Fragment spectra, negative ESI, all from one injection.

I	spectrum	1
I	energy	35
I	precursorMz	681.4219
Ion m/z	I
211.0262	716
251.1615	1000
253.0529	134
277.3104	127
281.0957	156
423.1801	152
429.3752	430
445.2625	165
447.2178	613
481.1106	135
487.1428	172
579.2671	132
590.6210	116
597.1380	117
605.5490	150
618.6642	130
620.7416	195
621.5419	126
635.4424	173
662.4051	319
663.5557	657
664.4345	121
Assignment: Tentative composition C37H61O11-. This scan alone may not settle the call. Some main peaks are unassigned, so the spectrum may be mixed. The spectrum may be mixed. RT = 5942 s

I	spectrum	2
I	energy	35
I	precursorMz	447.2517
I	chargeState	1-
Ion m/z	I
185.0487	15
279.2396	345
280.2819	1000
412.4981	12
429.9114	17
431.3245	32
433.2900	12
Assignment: Ion formula C22H40O7P-; adduct and structure open. This scan alone may not settle the call. Some main peaks are unassigned, so the spectrum may be mixed. RT = 5942 s

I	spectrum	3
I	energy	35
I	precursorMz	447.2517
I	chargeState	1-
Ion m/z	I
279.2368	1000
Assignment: Ion formula C22H40O7P-; adduct and structure open. This scan alone may not settle the call. RT = 5944 s

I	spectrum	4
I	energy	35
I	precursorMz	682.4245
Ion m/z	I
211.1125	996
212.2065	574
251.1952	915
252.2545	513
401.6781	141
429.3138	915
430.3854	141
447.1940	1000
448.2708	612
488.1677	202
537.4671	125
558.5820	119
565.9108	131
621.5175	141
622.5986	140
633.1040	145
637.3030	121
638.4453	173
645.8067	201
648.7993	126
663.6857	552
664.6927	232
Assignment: Tentative composition C37H61O11-. What was isolated is the M+1 isotope of that ion. RT = 5953 s

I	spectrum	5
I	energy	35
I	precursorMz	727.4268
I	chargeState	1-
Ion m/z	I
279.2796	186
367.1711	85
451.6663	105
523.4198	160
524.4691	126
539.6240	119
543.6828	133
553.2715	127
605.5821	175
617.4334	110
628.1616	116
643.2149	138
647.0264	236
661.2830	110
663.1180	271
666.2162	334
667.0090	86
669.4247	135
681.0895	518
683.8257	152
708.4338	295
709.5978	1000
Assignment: Tentative composition C38H63O13-. Some main peaks are unassigned, so the spectrum may be mixed. RT = 5956 s

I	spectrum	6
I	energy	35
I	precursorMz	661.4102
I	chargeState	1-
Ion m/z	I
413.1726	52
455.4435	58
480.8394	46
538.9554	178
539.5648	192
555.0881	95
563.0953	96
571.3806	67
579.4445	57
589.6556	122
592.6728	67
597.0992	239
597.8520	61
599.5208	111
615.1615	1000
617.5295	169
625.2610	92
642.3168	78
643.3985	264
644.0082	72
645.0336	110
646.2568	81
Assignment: Tentative composition C41H57O7-. This scan alone may not settle the call. Some main peaks are unassigned, so the spectrum may be mixed. RT = 5945 s

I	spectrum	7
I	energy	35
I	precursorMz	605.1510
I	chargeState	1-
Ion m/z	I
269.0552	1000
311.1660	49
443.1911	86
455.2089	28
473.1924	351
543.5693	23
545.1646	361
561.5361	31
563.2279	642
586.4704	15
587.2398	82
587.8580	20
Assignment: Tentative composition C28H29O15-. This scan alone may not settle the call. Some main peaks are unassigned, so the spectrum may be mixed. RT = 5941 s

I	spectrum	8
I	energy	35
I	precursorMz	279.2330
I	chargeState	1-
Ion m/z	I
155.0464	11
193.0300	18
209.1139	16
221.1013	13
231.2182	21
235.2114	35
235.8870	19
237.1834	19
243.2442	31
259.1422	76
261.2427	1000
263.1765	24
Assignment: Tentative composition C18H31O2-. Some main peaks are unassigned, so the spectrum may be mixed. RT = 5966 s

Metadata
Listed for the study as a whole: Petroselinum crispum, blank sample
Acquired on: LTQ-FT (Thermo Fisher Scientific)
This injection: tissue: shoot; cultivar: Paramount; treatment: greenhouse grown; organism: Petroselinum crispum
Study: LC-MS analysis of parsley
Accession: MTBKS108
